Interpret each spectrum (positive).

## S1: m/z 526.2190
'124.0757': 0.175 [C7H10NO+] | '136.0757': 0.079 [C8H10NO+] | '138.0914': 0.114 [C8H12NO+] | '166.0867': 0.130 [C9H12NO2+] | '168.0658': 0.130 [C8H10NO3+] | '190.0502': 0.187 [C10H8NO3+] | '204.0659': 0.187 [C11H10NO3+] | '206.0808': 0.104 [C11H12NO3+] | '297.1234': 0.165 [C17H17N2O3+] | '325.1185': 1.000 [C18H17N2O4+] | '329.1146': 0.090 [C17H17N2O5+] | '341.1141': 0.090 [C18H17N2O5+] | '343.1293': 0.198 [C18H19N2O5+] | '494.1918': 0.353 [C26H28N3O7+ (loss of CH4O)]
Ion C27H32N3O8+, likely [M+H]+ of C27H31N3O8; structure open. It comes off at 2.7 min.

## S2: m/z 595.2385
'121.0649': 0.021 | '133.0282': 0.131 [C8H5O2+] | '161.0236': 0.243 [C9H5O3+] | '193.0497': 1.000 [C10H9O4+] | '223.1334': 0.031 | '337.0913': 0.035 | '595.2349': 0.020 [precursor]
Best ion formula, uncertain: C29H39O13+. It comes off at 2.6 min.

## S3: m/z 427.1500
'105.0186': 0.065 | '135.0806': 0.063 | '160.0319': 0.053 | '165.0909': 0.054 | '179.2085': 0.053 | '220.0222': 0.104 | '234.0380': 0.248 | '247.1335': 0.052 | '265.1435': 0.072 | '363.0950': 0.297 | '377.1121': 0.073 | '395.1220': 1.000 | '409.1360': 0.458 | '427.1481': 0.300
Small ions: 135.0806 C9H11O+, 105.0186 C3H5O4+. Formula candidates: C20H22F3N2O5+, score 0.50; C20H24N2NaO7+, score 0.19. It comes off at 2.7 min.

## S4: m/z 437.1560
'108.0808': 0.138 [C7H10N+] | '136.0757': 0.441 [C8H10NO+] | '164.0706': 0.141 [C9H10NO2+] | '178.0866': 0.164 [C10H12NO2+] | '183.0290': 0.567 [C8H7O5+] | '192.1021': 0.233 [C11H14NO2+] | '194.0813': 0.160 [C10H12NO3+] | '220.0970': 1.000 [C12H14NO3+] | '309.0862': 0.140 [C17H13N2O4+] | '327.0977': 0.222 [C17H15N2O5+] | '355.0930': 0.577 [C18H15N2O6+ (loss of C2H10O3)] | '369.1076': 0.213 [C19H17N2O6+ (loss of CH8O3)] | '388.1029': 0.901 [C19H18NO8+ (loss of CH7NO)] | '420.1292': 0.525 [C20H22NO9+ (loss of NH3)]
Best ion formula, uncertain: C20H25N2O9+. It comes off at 2.9 min.

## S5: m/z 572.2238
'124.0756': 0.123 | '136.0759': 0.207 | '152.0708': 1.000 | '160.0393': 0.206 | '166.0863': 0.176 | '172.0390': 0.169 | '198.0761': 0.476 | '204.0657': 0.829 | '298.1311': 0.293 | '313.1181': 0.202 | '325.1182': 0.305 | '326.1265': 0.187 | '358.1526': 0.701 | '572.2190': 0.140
Small ions: 152.0708 C8H10NO2+, 136.0759 C8H10NO+. Often a marker: 136.0759 (tyrosine immonium); isomers are possible. Formula candidates: C28H34N3O10+, score 0.08. It comes off at 3.0 min.

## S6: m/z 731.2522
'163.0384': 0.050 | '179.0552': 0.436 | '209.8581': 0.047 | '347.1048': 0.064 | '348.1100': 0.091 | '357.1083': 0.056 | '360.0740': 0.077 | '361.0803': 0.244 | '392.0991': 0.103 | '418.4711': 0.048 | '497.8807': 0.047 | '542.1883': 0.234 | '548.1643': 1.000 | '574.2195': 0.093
Formula candidates: C31H43N2O18+, score 0.11. It comes off at 2.8 min.

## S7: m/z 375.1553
'108.0809': 0.054 [C7H10N+] | '138.0915': 0.064 [C8H12NO+] | '148.0394': 0.401 [C8H6NO2+] | '166.0500': 0.183 [C8H8NO3+] | '166.0864': 0.154 [C9H12NO2+] | '172.0393': 0.111 [C10H6NO2+] | '190.0498': 0.071 [C10H8NO3+] | '204.0658': 0.433 [C11H10NO3+] | '255.1127': 0.185 [C15H15N2O2+] | '273.1235': 0.179 [C15H17N2O3+] | '283.1076': 0.212 [C16H15N2O3+ (loss of C3H8O3)] | '301.1181': 1.000 [C16H17N2O4+ (loss of C3H6O2)] | '319.1297': 0.136 [C16H19N2O5+ (loss of C3H4O)] | '343.1298': 0.142 [C18H19N2O5+ (loss of CH4O)]
Ion C19H23N2O6+, likely [M+H]+ of C19H22N2O6; structure open. It comes off at 2.6 min.

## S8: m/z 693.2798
'138.0914': 0.142 [C8H12NO+] | '166.0866': 0.199 [C9H12NO2+] | '204.0657': 0.216 [C11H10NO3+] | '259.1081': 0.370 [C14H15N2O3+] | '301.1182': 0.997 [C16H17N2O4+] | '311.1018': 0.160 [C17H15N2O4+] | '319.1291': 1.000 [C16H19N2O5+] | '325.1192': 0.077 [C18H17N2O4+] | '337.1404': 0.135 [C16H21N2O6+] | '339.0982': 0.329 [C18H15N2O5+] | '357.1085': 0.077 [C18H17N2O6+] | '371.1242': 0.750 [C19H19N2O6+] | '496.1726': 0.066 [C25H26N3O8+] | '504.1769': 0.149 [C27H26N3O7+]
Ion C35H41N4O11+, likely [M+H]+ of C35H40N4O11; structure open. It comes off at 2.8 min.

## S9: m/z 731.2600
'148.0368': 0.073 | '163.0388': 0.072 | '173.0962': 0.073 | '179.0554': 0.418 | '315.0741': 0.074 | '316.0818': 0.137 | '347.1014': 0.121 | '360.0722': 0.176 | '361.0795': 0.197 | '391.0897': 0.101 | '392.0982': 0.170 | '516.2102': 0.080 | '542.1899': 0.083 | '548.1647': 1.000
Formula candidates: C42H39N2O10+, score 0.12. It comes off at 3.0 min.

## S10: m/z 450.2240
'124.0757': 0.395 [C7H10NO+] | '138.0910': 0.105 [C8H12NO+] | '154.0867': 0.515 [C8H12NO2+] | '166.0865': 0.525 [C9H12NO2+] | '220.0611': 0.451 [C11H10NO4+] | '271.1456': 0.077 [C16H19N2O2+] | '289.1549': 0.240 [C16H21N2O3+] | '299.0536': 0.087 | '300.0583': 0.304 | '317.1496': 1.000 [C17H21N2O4+] | '330.0700': 0.257 | '354.0698': 0.116 | '373.1411': 0.655 [C19H21N2O6+ (loss of C3H11NO)] | '396.0819': 0.080
Best ion formula, uncertain: C22H32N3O7+. It comes off at 2.6 min.

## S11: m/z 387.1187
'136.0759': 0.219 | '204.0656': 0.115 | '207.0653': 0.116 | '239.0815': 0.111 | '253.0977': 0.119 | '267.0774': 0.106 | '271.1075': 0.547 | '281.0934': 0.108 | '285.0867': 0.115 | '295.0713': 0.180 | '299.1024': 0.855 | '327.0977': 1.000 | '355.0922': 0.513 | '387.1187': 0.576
Losses from the precursor: CH4O to 355.0922, C2H4O2 to 327.0977. Formula candidates: C19H19N2O7+, score 0.84. If right, neutral C19H18N2O7, [M+H]+. Assuming C19H19N2O7+: assigned ions: 355.0922 C18H15N2O6+, 327.0977 C17H15N2O5+, 299.1024 C16H15N2O4+, 295.0713 C16H11N2O4+, 285.0867 C15H13N2O4+, 281.0934 C16H13N2O3+, 271.1075 C15H15N2O3+, 267.0774 C15H11N2O3+, 253.0977 C15H13N2O2+, 239.0815 C14H11N2O2+, 207.0653 C11H11O4+, 204.0656 C11H10NO3+, 136.0759 C8H10NO+. It comes off at 2.9 min.

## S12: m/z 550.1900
'119.0490': 0.069 [C8H7O+] | '121.0285': 0.451 [C7H5O2+] | '147.0439': 0.085 [C9H7O2+] | '151.0389': 0.053 [C8H7O3+] | '163.0390': 0.049 [C9H7O3+] | '164.0425': 0.033 | '165.0549': 0.107 [C9H9O3+] | '175.0391': 0.354 [C10H7O3+] | '177.0551': 0.071 [C10H9O3+] | '182.0813': 0.346 [C9H12NO3+] | '207.0654': 1.000 [C11H11O4+] | '351.1081': 0.062 [C17H19O8+] | '369.1171': 0.045 [C17H21O9+]
Ion C26H32NO12+, likely [M+H]+ of C26H31NO12; structure open. It comes off at 2.6 min.

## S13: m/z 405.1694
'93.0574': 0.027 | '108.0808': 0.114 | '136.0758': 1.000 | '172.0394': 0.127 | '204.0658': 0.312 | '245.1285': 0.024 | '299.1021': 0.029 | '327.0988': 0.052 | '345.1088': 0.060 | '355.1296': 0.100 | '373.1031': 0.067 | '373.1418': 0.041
Small ions: 136.0758 C8H10NO+, 108.0808 C7H10N+. Often a marker: 136.0758 (tyrosine immonium); isomers are possible. It comes off at 2.7 min.

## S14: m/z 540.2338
'124.0758': 0.156 [C7H10NO+] | '166.0862': 0.214 [C9H12NO2+] | '172.0397': 0.166 [C10H6NO2+] | '184.0975': 0.137 [C9H14NO3+] | '190.0501': 0.205 [C10H8NO3+] | '204.0658': 1.000 [C11H10NO3+] | '207.0657': 0.118 [C11H11O4+] | '297.1249': 0.105 [C17H17N2O3+] | '313.1180': 0.188 [C17H17N2O4+] | '325.1186': 0.805 [C18H17N2O4+] | '343.1295': 0.414 [C18H19N2O5+] | '357.1462': 0.041 [C19H21N2O5+] | '466.1989': 0.201 [C25H28N3O6+ (loss of C3H6O2)] | '508.2083': 0.302 [C27H30N3O7+ (loss of CH4O)]
Best ion formula, uncertain: C28H34N3O8+. It comes off at 2.7 min.

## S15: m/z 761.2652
'179.0554': 0.187 [C6H11O6+] | '248.0892': 0.151 [C11H15NNaO4+] | '331.0682': 0.184 | '332.0768': 0.218 [C16H14NO7+] | '346.0933': 0.243 [C17H16NO7+] | '347.1002': 0.262 | '363.0951': 0.211 | '390.0825': 0.545 [C18H16NO9+] | '391.0903': 0.665 | '407.0854': 0.171 | '421.1002': 0.216 | '422.1091': 0.492 [C19H20NO10+] | '423.1165': 0.411 | '578.1749': 1.000
Best ion formula, uncertain: C36H42N4NaO13+. Another ion of the same compound would help confirm this. It comes off at 2.9 min.

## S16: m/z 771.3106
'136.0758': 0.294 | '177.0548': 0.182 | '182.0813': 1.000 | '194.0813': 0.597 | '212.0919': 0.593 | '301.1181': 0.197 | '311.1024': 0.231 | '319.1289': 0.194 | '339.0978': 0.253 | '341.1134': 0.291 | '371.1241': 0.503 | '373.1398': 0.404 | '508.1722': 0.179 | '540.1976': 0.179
Small ions: 136.0758 C8H10NO+. Often a marker: 136.0758 (tyrosine immonium); isomers are possible. It comes off at 2.7 min.

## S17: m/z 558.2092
'136.0758': 0.213 [C8H10NO+] | '138.0915': 0.351 [C8H12NO+] | '166.0865': 1.000 [C9H12NO2+] | '194.0809': 0.088 [C10H12NO3+] | '281.0922': 0.091 [C16H13N2O3+] | '298.1301': 0.155 [C14H20NO6+] | '313.1179': 0.163 [C17H17N2O4+] | '327.0978': 0.174 [C17H15N2O5+] | '339.0993': 0.286 [C18H15N2O5+] | '358.1527': 0.245 [C19H22N2O5+•] | '359.1234': 0.285 [C18H19N2O6+] | '371.1241': 0.220 [C19H19N2O6+] | '464.1815': 0.240 [C25H26N3O6+ (loss of C2H6O4)] | '492.1762': 0.445 [C26H26N3O7+ (loss of CH6O3)]
Best ion formula, uncertain: C27H32N3O10+. It comes off at 2.8 min.

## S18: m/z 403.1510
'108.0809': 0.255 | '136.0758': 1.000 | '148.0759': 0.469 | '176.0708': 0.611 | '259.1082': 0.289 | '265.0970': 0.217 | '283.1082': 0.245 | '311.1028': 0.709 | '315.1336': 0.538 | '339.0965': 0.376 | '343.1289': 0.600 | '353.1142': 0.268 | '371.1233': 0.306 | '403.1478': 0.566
Losses from the precursor: CH4O to 371.1233, C2H4O2 to 343.1289. Formula candidates: C20H23N2O7+, score 0.85. If right, neutral C20H22N2O7, [M+H]+. Assuming C20H23N2O7+: peaks explained: 371.1233 C19H19N2O6+, 353.1142 C19H17N2O5+, 343.1289 C18H19N2O5+, 339.0965 C18H15N2O5+, 315.1336 C17H19N2O4+, 311.1028 C17H15N2O4+, 283.1082 C16H15N2O3+, 265.0970 C16H13N2O2+, 259.1082 C14H15N2O3+, 176.0708 C10H10NO2+, 148.0759 C9H10NO+, 136.0758 C8H10NO+, 108.0809 C7H10N+. It comes off at 3.0 min.

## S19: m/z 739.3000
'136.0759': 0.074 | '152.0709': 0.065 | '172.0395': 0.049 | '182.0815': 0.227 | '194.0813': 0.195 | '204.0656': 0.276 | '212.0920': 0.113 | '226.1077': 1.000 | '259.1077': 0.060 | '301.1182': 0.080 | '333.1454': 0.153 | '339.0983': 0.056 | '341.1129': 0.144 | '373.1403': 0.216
Small ions: 152.0709 C8H10NO2+, 136.0759 C8H10NO+. It comes off at 2.7 min.

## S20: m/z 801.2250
'119.0492': 0.070 [C8H7O+] | '145.0285': 0.275 [C9H5O2+] | '147.0441': 0.079 [C9H7O2+] | '175.0392': 0.308 [C10H7O3+] | '177.0547': 1.000 [C10H9O3+] | '207.0654': 0.764 [C11H11O4+] | '283.0600': 0.174 [C16H11O5+] | '313.0703': 0.481 [C17H13O6+] | '337.0707': 0.130 [C19H13O6+] | '343.0816': 0.331 [C18H15O7+] | '367.0816': 0.204 [C20H15O7+] | '379.0813': 0.082 [C21H15O7+] | '397.0923': 0.110 [C21H17O8+] | '445.1133': 0.069 [C22H21O10+]
[M+H]+ of C38H40O19; a weak lead is 6'''-O-Sinapoylsaponarin, COc1cc(C=CC(=O)OCC2OC(Oc3cc4oc(-c5ccc(O)cc5)cc(=O)c4c(O)c3C3OC(CO)C(O)C(O)C3O)C(O)C(O)C2O)cc(OC)c1O or something close to it. Likely class: Flavonoids. It comes off at 2.6 min.
Ranked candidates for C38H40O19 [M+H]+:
- 6'''-O-Sinapoylsaponarin, COc1cc(C=CC(=O)OCC2OC(Oc3cc4oc(-c5ccc(O)cc5)cc(=O)c4c(O)c3C3OC(CO)C(O)C(O)C3O)C(O)C(O)C2O)cc(OC)c1O 15%
- 2''-O-(6-sinapoylglucosyl)isovitexin, COc1cc(C=CC(=O)OCC2OC(OC3C(c4c(O)cc5oc(-c6ccc(O)cc6)cc(=O)c5c4O)OC(CO)C(O)C3O)C(O)C(O)C2O)cc(OC)c1O 9%
- none of these 76%

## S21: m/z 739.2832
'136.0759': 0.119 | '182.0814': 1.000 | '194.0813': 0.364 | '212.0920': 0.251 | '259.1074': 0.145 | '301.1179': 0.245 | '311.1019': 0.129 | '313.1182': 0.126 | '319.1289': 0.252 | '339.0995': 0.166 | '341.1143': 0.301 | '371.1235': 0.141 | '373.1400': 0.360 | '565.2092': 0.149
Small ions: 136.0759 C8H10NO+. It comes off at 2.8 min.

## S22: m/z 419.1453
'239.0824': 0.102 [C14H11N2O2+] | '267.0767': 0.094 [C15H11N2O3+] | '271.1076': 0.274 [C15H15N2O3+] | '281.0923': 0.138 [C16H13N2O3+] | '285.0866': 0.099 [C15H13N2O4+] | '295.0713': 0.169 | '299.1025': 0.517 [C16H15N2O4+] | '312.0734': 0.160 [C16H12N2O5+•] | '313.0823': 0.198 [C16H13N2O5+] | '327.0974': 0.698 [C17H15N2O5+ (loss of C3H8O3)] | '355.0928': 0.252 [C18H15N2O6+ (loss of C2H8O2)] | '369.1083': 0.165 [C19H17N2O6+ (loss of CH6O2)] | '387.1189': 1.000 [C19H19N2O7+ (loss of CH4O)] | '405.1297': 0.887 [C19H21N2O8+ (loss of CH2)]
Best ion formula, uncertain: C20H23N2O8+. It comes off at 2.9 min.

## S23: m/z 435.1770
'108.0808': 0.150 [C7H10N+] | '136.0757': 0.607 [C8H10NO+] | '259.1077': 0.530 [C14H15N2O3+] | '280.0841': 0.149 | '283.1077': 0.250 [C16H15N2O3+] | '287.1025': 0.169 [C15H15N2O4+] | '293.0920': 0.172 | '311.1024': 0.928 | '315.1336': 0.331 [C17H19N2O4+] | '339.0980': 0.765 [C18H15N2O5+ (loss of C3H12O3)] | '343.1292': 0.479 [C18H19N2O5+ (loss of C3H8O3)] | '353.1136': 0.143 [C19H17N2O5+ (loss of C2H10O3)] | '371.1241': 1.000 [C19H19N2O6+ (loss of C2H8O2)] | '403.1503': 0.629 [C20H23N2O7+ (loss of CH4O)]
Ion C21H27N2O8+, likely [M+H]+ of C21H26N2O8; structure open. It comes off at 3.0 min.

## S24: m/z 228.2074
'149.0600': 0.081 | '154.0867': 0.024 | '156.1385': 1.000 [C9H18NO+ (loss of C3H8N2)] | '183.1494': 0.960 [C10H19N2O+ (loss of C2H7N)] | '196.0974': 0.088
Best ion formula, uncertain: C12H26N3O+. This scan alone may not settle the call. It comes off at 2.9 min.

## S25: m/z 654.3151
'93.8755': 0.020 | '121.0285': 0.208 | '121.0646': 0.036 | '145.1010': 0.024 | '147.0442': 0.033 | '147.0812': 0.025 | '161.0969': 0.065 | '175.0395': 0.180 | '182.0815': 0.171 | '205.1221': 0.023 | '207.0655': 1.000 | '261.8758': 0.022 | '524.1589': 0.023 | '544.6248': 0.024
Formula candidates: C32H48NO13+, score 0.13. It comes off at 2.9 min.

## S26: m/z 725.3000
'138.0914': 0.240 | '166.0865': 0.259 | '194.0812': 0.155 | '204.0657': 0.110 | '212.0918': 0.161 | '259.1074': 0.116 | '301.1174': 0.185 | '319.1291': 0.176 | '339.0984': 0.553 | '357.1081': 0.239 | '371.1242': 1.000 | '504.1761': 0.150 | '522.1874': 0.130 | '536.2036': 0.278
Small ions: 138.0914 C8H12NO+. It comes off at 2.8 min.

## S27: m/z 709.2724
'166.0864': 0.028 | '172.0394': 0.166 [C10H6NO2+] | '190.0499': 0.031 | '204.0657': 1.000 [C11H10NO3+] | '230.1051': 0.030 | '258.0999': 0.032 | '271.1078': 0.032 | '272.1154': 0.032 | '287.1022': 0.032 | '300.1104': 0.067 | '318.1213': 0.090 | '325.1183': 0.140 [C18H17N2O4+] | '343.1289': 0.037 | '357.1447': 0.084 [C19H21N2O5+]
Best ion formula, uncertain: C35H41N4O12+. It comes off at 2.9 min.
Ranked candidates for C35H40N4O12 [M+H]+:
- COC(=O)C1C(=O)c2c([nH]c(Cc3[nH]c(C=O)c(C)c3CCO)c2C)C1c1[nH]c(CC2NC(=O)C(C(O)CO)=C2C(=O)O)c(C)c1CCC(=O)O (in silico) 12%
- none of these 88%

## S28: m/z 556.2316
'110.0965': 0.104 [C7H12N+] | '136.0756': 0.088 [C8H10NO+] | '138.0912': 0.295 [C8H12NO+] | '166.0863': 0.569 [C9H12NO2+] | '175.0393': 0.274 [C10H7O3+] | '190.0500': 0.103 [C10H8NO3+] | '204.0661': 0.454 [C11H10NO3+] | '207.0655': 1.000 [C11H11O4+] | '321.0882': 0.082 [C18H13N2O4+] | '325.1190': 0.300 [C18H17N2O4+] | '353.1118': 0.365 [C19H17N2O5+] | '480.2118': 0.076 [C26H30N3O6+ (loss of C2H4O3)] | '506.1906': 0.114 [C27H28N3O7+ (loss of CH6O2)] | '524.2000': 0.101
Best ion formula, uncertain: C28H34N3O9+. It comes off at 2.7 min.

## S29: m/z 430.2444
'81.0701': 0.097 [C6H9+] | '84.0809': 0.061 [C5H10N+ tetrahydropyridinium (piperidine type)] | '99.0440': 0.072 [C5H7O2+] | '102.0914': 0.080 [C5H12NO+] | '115.0390': 0.114 [C5H7O3+] | '123.1168': 0.219 [C9H15+] | '159.0654': 0.309 [C7H11O4+] | '176.0916': 0.045 [C7H14NO4+] | '216.1234': 1.000 [C10H18NO4+] | '242.1392': 0.035 | '298.2016': 0.023 | '430.2440': 0.318 [precursor]
[M+H]+ of C21H35NO8, probably COC(=O)CCC(=O)OCCN1C(C)(C)CC(OC(=O)CCC(=O)OC)CC1(C)C. Likely class: Carboxylic acids and derivatives. It comes off at 2.6 min.
Ranked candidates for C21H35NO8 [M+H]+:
- COC(=O)CCC(=O)OCCN1C(C)(C)CC(OC(=O)CCC(=O)OC)CC1(C)C 78%
- none of these 22%

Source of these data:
Sample origin: Cucumis melo (melon)
Acquired on: Q Exactive
Time: 5 days
Material: leaves
Treatment: Pseudomonas chlororaphis 1606 alone
Study: bacterized leaves
Repository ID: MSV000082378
